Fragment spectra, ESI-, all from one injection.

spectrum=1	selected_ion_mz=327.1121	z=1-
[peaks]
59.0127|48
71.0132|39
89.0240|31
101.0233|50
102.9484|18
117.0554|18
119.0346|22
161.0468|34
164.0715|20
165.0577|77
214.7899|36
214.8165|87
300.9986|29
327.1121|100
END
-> Mass differences fit C6H10O5 to 165.0577. No formula scored well. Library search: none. RT = 301 s Energy setting: 40.

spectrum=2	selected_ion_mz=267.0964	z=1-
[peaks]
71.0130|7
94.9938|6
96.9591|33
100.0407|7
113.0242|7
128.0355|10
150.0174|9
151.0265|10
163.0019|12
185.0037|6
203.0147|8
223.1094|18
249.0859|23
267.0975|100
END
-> No formula scored well. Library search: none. The spectrum may be mixed. RT = 298 s Energy setting: 40.

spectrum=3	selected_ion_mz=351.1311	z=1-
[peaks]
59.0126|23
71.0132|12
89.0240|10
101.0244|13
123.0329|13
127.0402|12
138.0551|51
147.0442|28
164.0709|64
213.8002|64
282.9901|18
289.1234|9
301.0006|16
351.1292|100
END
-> Best ion formula, uncertain: C14H23O10-. Another ion of the same compound would help confirm this. Much of the strong signal is not assigned to this ion. RT = 300 s Energy setting: 40.

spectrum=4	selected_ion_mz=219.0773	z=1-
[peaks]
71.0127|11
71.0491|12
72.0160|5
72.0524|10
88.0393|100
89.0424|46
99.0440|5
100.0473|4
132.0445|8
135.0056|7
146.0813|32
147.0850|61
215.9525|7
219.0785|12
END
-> No formula scored well. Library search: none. The spectrum may be mixed. RT = 300 s Energy setting: 40.

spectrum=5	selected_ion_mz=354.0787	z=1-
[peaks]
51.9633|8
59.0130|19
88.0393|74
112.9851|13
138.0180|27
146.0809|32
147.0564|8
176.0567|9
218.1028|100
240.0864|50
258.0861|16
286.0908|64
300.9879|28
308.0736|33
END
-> No formula scored well. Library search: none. RT = 299 s Energy setting: 40.

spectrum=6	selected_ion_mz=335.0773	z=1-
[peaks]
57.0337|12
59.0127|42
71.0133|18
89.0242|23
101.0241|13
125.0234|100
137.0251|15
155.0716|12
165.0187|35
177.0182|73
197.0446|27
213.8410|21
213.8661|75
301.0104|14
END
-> Best ion formula, uncertain: C16H15O8-. Estimated probability 0.67. The spectrum may be mixed. RT = 301 s Energy setting: 40.
Peaks:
- 57.0337: C3H5O-
- 59.0127: C2H3O2-
- 71.0133: C3H3O2-
- 89.0242: C3H5O3-
- 101.0241: C4H5O3-
- 125.0234: C6H5O3-
- 165.0187: C8H5O4-
- 177.0182: C9H5O4-
- 197.0446: C9H9O5-

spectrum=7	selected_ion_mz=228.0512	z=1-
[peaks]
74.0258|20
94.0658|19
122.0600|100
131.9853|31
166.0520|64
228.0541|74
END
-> No formula scored well. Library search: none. RT = 298 s Energy setting: 40.

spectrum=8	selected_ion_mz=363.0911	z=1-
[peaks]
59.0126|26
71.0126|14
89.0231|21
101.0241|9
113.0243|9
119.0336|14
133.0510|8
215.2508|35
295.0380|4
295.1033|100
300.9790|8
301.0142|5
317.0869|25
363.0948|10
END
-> The ion is C12H20NaO11-. Another ion of the same compound would help confirm this. RT = 298 s Energy setting: 40.

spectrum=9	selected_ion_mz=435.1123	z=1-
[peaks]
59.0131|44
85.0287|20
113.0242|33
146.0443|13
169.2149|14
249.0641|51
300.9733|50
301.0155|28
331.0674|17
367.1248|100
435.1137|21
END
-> Best ion formula, uncertain: C15H22F3O11-. Another ion of the same compound would help confirm this. RT = 298 s Energy setting: 40.

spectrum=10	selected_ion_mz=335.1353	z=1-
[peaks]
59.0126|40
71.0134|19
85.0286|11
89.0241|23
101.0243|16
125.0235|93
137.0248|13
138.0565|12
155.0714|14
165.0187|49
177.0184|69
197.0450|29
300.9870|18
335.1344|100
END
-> Best ion formula, uncertain: C14H23O9-. Estimated probability 0.74. The spectrum may be mixed. RT = 301 s Energy setting: 40.
Peaks:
- 59.0126: C2H3O2-
- 71.0134: C3H3O2-
- 85.0286: C4H5O2-
- 89.0241: C3H5O3-
- 101.0243: C4H5O3-
- 125.0235: C6H5O3-
- 155.0714: C8H11O3-
- 165.0187: C8H5O4-
- 177.0184: C9H5O4-
- 335.1344: C14H23O9- precursor

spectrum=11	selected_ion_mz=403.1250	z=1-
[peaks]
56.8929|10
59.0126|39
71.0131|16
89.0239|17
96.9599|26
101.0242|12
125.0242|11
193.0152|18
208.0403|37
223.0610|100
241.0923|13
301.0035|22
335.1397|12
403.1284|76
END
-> Mass differences fit C6H12O6 to 223.0610. No formula scored well. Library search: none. RT = 301 s Energy setting: 40.

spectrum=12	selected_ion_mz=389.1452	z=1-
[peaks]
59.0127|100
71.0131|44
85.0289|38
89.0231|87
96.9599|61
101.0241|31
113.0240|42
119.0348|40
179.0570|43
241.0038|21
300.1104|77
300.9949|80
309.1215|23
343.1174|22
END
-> Likely formula C16H24O8 ([M+HCOO]-, ion C17H25O10-). The spectrum may be mixed. RT = 299 s Energy setting: 40.

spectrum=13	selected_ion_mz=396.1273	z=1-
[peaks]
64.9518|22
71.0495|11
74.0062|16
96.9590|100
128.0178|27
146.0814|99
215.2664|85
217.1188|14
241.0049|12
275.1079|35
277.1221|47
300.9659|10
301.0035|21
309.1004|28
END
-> No formula scored well. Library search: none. RT = 300 s Energy setting: 40.

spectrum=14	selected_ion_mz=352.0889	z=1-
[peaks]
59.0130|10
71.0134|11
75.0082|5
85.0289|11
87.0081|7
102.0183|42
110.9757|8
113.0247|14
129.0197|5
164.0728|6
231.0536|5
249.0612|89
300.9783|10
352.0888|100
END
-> No formula scored well. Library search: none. RT = 298 s Energy setting: 40.

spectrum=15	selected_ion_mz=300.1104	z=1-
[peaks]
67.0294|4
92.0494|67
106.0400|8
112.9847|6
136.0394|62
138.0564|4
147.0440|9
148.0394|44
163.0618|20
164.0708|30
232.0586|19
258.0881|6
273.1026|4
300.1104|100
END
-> No formula scored well. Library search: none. RT = 300 s Energy setting: 40.

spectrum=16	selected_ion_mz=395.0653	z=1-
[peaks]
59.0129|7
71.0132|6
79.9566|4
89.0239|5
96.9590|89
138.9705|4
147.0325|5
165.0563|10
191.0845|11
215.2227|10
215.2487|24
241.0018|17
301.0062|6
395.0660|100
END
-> No formula scored well. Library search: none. RT = 298 s Energy setting: 40.

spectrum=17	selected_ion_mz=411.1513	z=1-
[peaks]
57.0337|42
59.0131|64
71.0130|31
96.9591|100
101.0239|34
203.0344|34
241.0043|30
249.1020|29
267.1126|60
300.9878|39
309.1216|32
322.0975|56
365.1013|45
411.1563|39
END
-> Best ion formula, uncertain: C16H27O12-. This scan alone may not settle the call. The spectrum may be mixed. RT = 299 s Energy setting: 40.

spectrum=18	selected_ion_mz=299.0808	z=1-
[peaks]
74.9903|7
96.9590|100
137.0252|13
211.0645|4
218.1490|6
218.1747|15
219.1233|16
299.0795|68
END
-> Best ion formula, uncertain: C10H19O8S-. Estimated probability 0.62. RT = 300 s Energy setting: 40.
Peaks:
- 74.9903: C2H3OS-
- 96.9590: HO4S-
- 219.1233: C10H19O5-
- 299.0795: C10H19O8S- precursor

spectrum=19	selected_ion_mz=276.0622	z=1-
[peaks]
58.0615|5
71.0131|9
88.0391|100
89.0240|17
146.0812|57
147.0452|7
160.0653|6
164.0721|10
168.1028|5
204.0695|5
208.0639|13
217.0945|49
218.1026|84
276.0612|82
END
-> No formula scored well. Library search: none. RT = 298 s Energy setting: 40.

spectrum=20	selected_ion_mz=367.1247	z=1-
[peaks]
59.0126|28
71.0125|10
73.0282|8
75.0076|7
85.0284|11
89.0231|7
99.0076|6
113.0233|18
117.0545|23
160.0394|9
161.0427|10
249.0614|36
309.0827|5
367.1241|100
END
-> Best ion formula, uncertain: C14H23O11-. This scan alone may not settle the call. Estimated probability 0.80. RT = 301 s Energy setting: 40.
Peaks:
- 59.0126: C2H3O2-
- 71.0125: C3H3O2-
- 73.0282: C3H5O2-
- 75.0076: C2H3O3-
- 85.0284: C4H5O2-
- 89.0231: C3H5O3-
- 99.0076: C4H3O3-
- 113.0233: C5H5O3-
- 117.0545: C5H9O3-
- 367.1241: C14H23O11- precursor

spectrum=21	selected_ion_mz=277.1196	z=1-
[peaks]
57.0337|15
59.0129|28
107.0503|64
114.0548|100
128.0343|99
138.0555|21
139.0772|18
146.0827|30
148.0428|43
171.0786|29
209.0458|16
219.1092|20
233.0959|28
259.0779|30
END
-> No formula scored well. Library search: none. The spectrum may be mixed. RT = 298 s Energy setting: 40.

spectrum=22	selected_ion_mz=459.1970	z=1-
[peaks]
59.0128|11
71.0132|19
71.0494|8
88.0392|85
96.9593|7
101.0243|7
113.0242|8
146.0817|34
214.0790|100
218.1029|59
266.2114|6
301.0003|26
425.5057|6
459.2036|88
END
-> No formula scored well. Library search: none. RT = 300 s Energy setting: 40.

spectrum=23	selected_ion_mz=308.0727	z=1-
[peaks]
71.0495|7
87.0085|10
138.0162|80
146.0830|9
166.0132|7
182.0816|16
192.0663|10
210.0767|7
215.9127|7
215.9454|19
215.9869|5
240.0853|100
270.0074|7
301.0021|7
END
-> No formula scored well. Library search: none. RT = 300 s Energy setting: 40.

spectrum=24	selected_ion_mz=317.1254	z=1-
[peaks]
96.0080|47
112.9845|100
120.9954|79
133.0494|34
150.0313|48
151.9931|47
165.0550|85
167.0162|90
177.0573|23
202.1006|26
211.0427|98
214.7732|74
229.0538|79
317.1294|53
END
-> No formula scored well. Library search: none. The spectrum may be mixed. RT = 299 s Energy setting: 40.

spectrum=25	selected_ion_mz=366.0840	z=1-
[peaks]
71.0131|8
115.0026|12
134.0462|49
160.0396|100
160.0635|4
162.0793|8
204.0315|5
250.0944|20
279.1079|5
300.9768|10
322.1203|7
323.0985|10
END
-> Likely formula C16H17NO9 ([M-H]-, ion C16H16NO9-). Estimated probability 0.86. The spectrum may be mixed. RT = 299 s Energy setting: 40.
Peaks:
- 71.0131: C3H3O2-
- 115.0026: C4H3O4-
- 160.0396: C9H6NO2-

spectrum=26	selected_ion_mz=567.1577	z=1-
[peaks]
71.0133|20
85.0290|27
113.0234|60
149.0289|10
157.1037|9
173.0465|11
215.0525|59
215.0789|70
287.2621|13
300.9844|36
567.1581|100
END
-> No formula scored well. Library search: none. RT = 299 s Energy setting: 40.

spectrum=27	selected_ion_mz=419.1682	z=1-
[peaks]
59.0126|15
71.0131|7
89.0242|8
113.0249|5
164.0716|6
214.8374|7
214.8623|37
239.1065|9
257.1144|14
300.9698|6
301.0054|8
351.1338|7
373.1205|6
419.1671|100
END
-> Mass differences fit C6H10O5 to 257.1144. No formula scored well. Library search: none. RT = 301 s Energy setting: 40.

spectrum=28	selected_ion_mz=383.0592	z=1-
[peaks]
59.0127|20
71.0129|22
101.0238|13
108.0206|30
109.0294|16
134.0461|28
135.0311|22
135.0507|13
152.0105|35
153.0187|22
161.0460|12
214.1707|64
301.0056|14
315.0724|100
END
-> No formula scored well. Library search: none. The spectrum may be mixed. RT = 301 s Energy setting: 40.

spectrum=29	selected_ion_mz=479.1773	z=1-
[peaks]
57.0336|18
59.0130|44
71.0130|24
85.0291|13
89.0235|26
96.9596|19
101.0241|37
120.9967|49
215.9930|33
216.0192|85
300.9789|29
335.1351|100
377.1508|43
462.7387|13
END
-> No formula scored well. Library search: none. RT = 301 s Energy setting: 40.

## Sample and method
Organism: Triticum aestivum
Acquired on: Thermo Q Exactive HF-X Orbitrap
Extract: 80% methanol
Strain: Zhoumai 22
Material: grain
Method: negative polarity, C18
Sample: chromatography: Reversed phase; Thermo Hypersil GOLD C18 (100 x 2.1mm, 1.9um); sample source: wheat grains
Title: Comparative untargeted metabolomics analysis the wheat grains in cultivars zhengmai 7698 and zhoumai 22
